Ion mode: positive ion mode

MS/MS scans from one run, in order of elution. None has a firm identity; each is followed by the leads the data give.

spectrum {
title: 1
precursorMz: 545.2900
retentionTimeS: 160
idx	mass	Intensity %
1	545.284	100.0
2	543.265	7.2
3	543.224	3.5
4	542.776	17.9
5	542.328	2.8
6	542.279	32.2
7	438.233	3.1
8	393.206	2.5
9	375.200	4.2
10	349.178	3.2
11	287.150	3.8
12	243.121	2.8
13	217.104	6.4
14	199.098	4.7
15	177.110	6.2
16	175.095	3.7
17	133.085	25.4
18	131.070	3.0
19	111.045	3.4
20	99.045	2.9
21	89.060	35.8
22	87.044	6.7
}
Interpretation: By mass alone: 111.045 C6H7O2+, 89.060 C4H9O2+, 87.044 C4H7O2+. Often a marker: 89.060 (polyethylene glycol unit); isomers are possible. Formula: undetermined. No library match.

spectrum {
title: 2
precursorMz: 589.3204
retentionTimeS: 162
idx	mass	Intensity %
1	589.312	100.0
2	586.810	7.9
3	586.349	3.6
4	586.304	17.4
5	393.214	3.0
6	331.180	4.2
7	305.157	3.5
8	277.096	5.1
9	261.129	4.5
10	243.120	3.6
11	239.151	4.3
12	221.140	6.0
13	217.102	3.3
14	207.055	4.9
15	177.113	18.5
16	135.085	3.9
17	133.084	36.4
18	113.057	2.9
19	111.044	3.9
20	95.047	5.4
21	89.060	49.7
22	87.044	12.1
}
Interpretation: By mass alone: 89.060 C4H9O2+, 87.044 C4H7O2+. Often a marker: 89.060 (polyethylene glycol unit); isomers are possible. Formula: undetermined. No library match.

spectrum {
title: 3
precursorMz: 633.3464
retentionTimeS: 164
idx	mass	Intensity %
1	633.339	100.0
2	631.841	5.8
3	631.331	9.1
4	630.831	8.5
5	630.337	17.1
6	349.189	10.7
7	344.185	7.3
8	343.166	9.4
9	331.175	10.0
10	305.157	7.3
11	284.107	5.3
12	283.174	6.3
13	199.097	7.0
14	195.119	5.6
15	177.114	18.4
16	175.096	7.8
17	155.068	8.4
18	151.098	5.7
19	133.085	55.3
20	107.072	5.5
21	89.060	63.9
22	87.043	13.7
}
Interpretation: By mass alone: 89.060 C4H9O2+. Often a marker: 89.060 (polyethylene glycol unit); isomers are possible. Formula: undetermined. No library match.

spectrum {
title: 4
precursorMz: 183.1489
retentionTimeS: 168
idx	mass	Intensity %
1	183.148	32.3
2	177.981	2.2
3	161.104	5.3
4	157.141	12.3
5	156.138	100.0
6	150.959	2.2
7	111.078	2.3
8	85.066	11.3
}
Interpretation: Mass differences fit HCN to 156.138. Likely formula C10H18N2O ([M+H]+, ion C10H19N2O+). A better scan would help confirm this. Estimated probability 0.91.

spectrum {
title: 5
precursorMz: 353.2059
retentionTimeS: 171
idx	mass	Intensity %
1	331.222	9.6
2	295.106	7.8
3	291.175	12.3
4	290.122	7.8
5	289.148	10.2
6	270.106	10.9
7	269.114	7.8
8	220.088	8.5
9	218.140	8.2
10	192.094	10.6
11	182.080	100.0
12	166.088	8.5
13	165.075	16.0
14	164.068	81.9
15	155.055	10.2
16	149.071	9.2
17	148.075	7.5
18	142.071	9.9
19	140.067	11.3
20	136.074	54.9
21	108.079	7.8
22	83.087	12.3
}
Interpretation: Ion formula probably C18H29N2O5+. A better scan would help confirm this. Estimated probability 0.75.

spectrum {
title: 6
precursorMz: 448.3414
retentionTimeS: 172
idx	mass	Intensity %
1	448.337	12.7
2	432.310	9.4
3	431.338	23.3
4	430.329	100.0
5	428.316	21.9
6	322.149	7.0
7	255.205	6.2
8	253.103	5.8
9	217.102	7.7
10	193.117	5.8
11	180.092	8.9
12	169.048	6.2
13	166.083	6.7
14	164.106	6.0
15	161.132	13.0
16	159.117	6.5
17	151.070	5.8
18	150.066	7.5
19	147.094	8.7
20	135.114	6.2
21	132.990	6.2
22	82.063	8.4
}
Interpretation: Mass differences fit H2O to 430.329. Ion formula probably C27H46NO4+. Class: Steroids and steroid derivatives. Estimated probability 0.89.

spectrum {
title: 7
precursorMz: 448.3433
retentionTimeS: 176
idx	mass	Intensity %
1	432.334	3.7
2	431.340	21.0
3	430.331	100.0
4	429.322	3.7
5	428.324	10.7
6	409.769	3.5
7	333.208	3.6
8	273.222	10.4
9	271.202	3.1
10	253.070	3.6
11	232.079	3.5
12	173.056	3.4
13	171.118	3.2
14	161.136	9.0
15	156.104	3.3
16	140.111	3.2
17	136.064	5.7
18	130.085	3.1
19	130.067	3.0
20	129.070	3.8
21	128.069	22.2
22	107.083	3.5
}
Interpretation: Mass differences fit H2O to 430.331. The ion is C27H46NO4+. Class: Steroids and steroid derivatives. A better scan would help confirm this. Estimated probability 0.97.

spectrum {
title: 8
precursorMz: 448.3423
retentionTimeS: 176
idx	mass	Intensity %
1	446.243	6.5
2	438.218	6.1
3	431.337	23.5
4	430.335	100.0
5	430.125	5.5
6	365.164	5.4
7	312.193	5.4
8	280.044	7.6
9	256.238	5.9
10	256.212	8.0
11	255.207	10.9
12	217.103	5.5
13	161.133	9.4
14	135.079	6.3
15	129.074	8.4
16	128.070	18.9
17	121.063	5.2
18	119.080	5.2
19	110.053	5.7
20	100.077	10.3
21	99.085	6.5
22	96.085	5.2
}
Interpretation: Ion formula probably C27H46NO4+. A better scan would help confirm this.

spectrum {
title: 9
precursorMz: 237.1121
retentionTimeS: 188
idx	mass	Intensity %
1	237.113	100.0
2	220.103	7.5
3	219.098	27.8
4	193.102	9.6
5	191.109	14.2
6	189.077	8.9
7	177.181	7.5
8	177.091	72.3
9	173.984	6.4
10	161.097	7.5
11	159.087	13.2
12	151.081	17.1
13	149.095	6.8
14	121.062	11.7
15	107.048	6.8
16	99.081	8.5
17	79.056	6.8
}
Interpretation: Mass differences fit C2H4O2 to 177.091. The ion is C13H17O4+.

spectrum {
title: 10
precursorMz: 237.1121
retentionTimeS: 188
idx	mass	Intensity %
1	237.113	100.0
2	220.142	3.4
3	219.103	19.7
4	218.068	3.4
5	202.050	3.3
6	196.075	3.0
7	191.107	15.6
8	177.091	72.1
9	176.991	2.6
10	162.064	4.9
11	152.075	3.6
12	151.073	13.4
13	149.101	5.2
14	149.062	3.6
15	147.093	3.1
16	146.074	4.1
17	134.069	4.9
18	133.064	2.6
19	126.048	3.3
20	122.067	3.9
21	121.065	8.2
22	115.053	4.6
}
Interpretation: Mass differences fit CH2O2 to 191.107, C2H4O2 to 177.091. Likely formula C13H16O4 ([M+H]+, ion C13H17O4+). Estimated probability 0.81.
Structure candidates for C13H16O4 [M+H]+, most likely first: CC12CCC(=O)C(CCC(=O)O)=C1CCC2=O (0.10) | 2-(5-methoxy-2,6-dimethyl-3H-1-benzofuran-2-yl)acetic acid, COc1cc2c(cc1C)OC(C)(CC(=O)O)C2 (0.07) | Cc1c(C)c2c(c(C)c1O)CC(CC(=O)O)O2 (0.04) | other (0.79)

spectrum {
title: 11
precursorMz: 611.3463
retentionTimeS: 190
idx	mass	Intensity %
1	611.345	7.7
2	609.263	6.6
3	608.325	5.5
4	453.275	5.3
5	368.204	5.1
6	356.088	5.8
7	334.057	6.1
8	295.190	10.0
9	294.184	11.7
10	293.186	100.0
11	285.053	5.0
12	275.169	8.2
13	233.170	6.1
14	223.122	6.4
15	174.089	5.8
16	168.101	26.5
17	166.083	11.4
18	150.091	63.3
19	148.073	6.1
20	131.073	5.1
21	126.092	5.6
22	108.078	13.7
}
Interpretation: Likely formula C33H46N4O7 ([M+H]+, ion C33H47N4O7+). A better scan would help confirm this. Estimated probability 0.74.

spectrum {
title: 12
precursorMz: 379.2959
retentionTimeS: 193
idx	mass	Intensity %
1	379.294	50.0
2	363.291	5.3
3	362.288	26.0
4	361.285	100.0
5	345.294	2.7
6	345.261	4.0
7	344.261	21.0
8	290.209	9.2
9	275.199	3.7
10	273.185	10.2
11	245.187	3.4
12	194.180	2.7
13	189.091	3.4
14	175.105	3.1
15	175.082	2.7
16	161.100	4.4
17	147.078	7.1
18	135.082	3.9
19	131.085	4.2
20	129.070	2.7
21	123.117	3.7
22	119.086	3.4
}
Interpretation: Mass differences fit H2O to 361.285. Ion formula probably C22H39N2O3+. A better scan would help confirm this. Estimated probability 0.78.

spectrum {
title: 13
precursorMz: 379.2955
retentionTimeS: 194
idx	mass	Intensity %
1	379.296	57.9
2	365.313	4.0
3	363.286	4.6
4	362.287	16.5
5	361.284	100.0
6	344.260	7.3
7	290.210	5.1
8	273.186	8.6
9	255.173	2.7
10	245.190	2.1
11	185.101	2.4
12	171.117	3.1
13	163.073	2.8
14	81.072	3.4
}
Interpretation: Mass differences fit H2O to 361.284. Ion formula probably C22H39N2O3+. A better scan would help confirm this. Estimated probability 0.72.

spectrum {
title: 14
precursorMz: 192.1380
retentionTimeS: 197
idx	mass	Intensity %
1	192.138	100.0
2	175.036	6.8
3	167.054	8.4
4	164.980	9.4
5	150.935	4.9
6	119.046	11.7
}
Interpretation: The ion is C12H18NO+.

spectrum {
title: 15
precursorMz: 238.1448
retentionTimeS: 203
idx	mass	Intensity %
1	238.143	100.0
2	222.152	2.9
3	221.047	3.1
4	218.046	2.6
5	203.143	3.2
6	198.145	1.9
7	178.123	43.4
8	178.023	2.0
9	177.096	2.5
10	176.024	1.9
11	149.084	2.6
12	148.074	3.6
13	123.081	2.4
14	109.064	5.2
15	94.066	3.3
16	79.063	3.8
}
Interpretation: Mass differences fit C2H4O2 to 178.123. Likely formula C13H19NO3 ([M+H]+, ion C13H20NO3+). A better scan would help confirm this. Estimated probability 0.80.

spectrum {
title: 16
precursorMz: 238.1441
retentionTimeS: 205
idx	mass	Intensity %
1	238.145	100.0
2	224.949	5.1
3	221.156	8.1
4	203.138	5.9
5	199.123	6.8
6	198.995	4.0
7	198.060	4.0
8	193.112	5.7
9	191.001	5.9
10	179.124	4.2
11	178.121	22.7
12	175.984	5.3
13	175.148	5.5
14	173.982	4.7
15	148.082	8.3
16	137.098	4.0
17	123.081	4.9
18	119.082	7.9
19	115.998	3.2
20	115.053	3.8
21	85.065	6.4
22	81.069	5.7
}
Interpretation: Ion formula probably C13H20NO3+.

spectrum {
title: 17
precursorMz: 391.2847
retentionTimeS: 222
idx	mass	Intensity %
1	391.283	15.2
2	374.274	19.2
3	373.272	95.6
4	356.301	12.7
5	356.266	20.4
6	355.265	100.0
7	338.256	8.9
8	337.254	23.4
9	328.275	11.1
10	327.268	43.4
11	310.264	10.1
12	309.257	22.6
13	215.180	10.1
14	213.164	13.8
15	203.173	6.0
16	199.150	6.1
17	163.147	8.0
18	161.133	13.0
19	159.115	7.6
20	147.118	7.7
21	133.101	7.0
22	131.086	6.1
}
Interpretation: Mass differences fit H2O to 373.272, 2 H2O to 355.265, 3 H2O to 337.254, CH2O2 + H2O to 327.268. Tentatively 12-Ketolithocholic acid, CC(CCC(=O)O)C1CCC2C3CCC4CC(O)CCC4(C)C3CC(=O)C12C (C24H38O4, [M+H]+). Class: Steroids and steroid derivatives. Estimated probability 0.58.
Structure candidates for C24H38O4 [M+H]+, most likely first: 12-Ketolithocholic acid, CC(CCC(=O)O)C1CCC2C3CCC4CC(O)CCC4(C)C3CC(=O)C12C (0.58) | CC(CCC(=O)O)C1CCC2C3CCC4CCCCC4(C)C3C(=O)C(O)C12C (0.07) | 3beta-Hydroxy-11-oxo-5beta-cholan-24-oic Acid, CC(CCC(=O)O)C1CCC2C3CCC4CC(O)CCC4(C)C3C(=O)CC12C (0.04) | 3a,7k-chenodeoxy-cholic-acid, CC(CCC(=O)O)C1CCC2C3C(=O)CC4CC(O)CCC4(C)C3CCC12C (0.04) | 7beta-Hydroxy-12-oxo-5beta-cholan-24-oic Acid, CC(CCC(=O)O)C1CCC2C3C(O)CC4CCCCC4(C)C3CC(=O)C12C (0.04) | other (0.23)

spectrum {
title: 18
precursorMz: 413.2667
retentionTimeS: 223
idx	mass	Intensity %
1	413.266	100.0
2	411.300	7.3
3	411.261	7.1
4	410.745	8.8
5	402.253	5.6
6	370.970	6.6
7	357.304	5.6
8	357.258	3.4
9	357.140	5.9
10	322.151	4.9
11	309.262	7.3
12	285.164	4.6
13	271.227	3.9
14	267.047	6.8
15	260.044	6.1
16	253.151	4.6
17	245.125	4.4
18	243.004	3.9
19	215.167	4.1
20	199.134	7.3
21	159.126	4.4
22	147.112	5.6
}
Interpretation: The ion is C24H38NaO4+. This ion alone may not settle the call.

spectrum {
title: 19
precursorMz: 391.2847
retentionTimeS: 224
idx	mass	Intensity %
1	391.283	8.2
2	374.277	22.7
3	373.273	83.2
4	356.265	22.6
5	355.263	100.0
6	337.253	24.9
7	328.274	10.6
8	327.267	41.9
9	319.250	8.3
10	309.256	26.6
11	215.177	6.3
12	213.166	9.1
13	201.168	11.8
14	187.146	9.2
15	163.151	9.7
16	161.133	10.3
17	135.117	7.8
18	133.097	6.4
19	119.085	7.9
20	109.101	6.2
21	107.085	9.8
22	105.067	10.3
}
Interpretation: Mass differences fit H2O to 373.273, 2 H2O to 355.263, 3 H2O to 337.253, CH2O2 + H2O to 327.267. Fragments: 373.273 C24H37O3+, 355.263 C24H35O2+. Tentatively 12-Ketolithocholic acid, CC(CCC(=O)O)C1CCC2C3CCC4CC(O)CCC4(C)C3CC(=O)C12C (C24H38O4, [M+H]+). Class: Steroids and steroid derivatives. Estimated probability 0.57.
Structure candidates for C24H38O4 [M+H]+, most likely first: 12-Ketolithocholic acid, CC(CCC(=O)O)C1CCC2C3CCC4CC(O)CCC4(C)C3CC(=O)C12C (0.57) | CC(CCC(=O)O)C1CCC2C3CCC4CCCCC4(C)C3C(=O)C(O)C12C (0.07) | 3beta-Hydroxy-11-oxo-5beta-cholan-24-oic Acid, CC(CCC(=O)O)C1CCC2C3CCC4CC(O)CCC4(C)C3C(=O)CC12C (0.04) | 3a,7k-chenodeoxy-cholic-acid, CC(CCC(=O)O)C1CCC2C3C(=O)CC4CC(O)CCC4(C)C3CCC12C (0.04) | 7beta-Hydroxy-12-oxo-5beta-cholan-24-oic Acid, CC(CCC(=O)O)C1CCC2C3C(O)CC4CCCCC4(C)C3CC(=O)C12C (0.04) | other (0.24)

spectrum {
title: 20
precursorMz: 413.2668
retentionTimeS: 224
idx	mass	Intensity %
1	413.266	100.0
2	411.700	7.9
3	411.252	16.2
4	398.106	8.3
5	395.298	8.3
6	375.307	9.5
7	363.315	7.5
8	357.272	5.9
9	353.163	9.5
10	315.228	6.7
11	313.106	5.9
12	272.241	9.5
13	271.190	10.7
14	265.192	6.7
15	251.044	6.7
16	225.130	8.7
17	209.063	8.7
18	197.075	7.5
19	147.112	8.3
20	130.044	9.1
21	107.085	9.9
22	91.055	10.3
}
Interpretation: The ion is C24H38NaO4+. This ion alone may not settle the call.

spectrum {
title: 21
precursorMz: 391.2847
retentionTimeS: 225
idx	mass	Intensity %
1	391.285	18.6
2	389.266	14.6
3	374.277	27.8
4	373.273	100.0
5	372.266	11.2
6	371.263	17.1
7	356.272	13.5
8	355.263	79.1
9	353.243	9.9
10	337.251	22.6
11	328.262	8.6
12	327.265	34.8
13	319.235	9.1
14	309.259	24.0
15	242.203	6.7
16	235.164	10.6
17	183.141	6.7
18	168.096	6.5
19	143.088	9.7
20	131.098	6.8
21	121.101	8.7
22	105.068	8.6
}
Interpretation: Mass differences fit H2O to 373.273, 2 H2O to 355.263. Likely formula C24H38O4 ([M+H]+, ion C24H39O4+). Estimated probability 0.84.
Structure candidates for C24H38O4 [M+H]+, most likely first: 12-Ketolithocholic acid, CC(CCC(=O)O)C1CCC2C3CCC4CC(O)CCC4(C)C3CC(=O)C12C (0.30) | 3beta-Hydroxy-11-oxo-5beta-cholan-24-oic Acid, CC(CCC(=O)O)C1CCC2C3CCC4CC(O)CCC4(C)C3C(=O)CC12C (0.07) | CC(CCC(=O)O)C1CCC2C3CC(=O)C4CC(O)CCC4(C)C3CCC12C (0.06) | 3a,7k-chenodeoxy-cholic-acid, CC(CCC(=O)O)C1CCC2C3C(=O)CC4CC(O)CCC4(C)C3CCC12C (0.05) | CC(CCC(=O)O)C1CCC2C3CCC4CCCCC4(C)C3C(=O)C(O)C12C (0.04) | other (0.48)

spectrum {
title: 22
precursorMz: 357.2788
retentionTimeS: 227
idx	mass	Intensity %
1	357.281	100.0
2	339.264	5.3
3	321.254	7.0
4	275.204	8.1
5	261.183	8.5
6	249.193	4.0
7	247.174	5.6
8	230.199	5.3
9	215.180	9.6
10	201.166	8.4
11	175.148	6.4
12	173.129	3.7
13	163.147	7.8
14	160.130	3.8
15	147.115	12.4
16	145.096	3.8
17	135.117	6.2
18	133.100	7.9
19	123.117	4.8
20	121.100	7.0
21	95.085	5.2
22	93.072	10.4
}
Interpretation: Main product ions: 261.183 C17H25O2+, 215.180 C16H23+, 163.147 C12H19+. The ion is C24H37O2+.
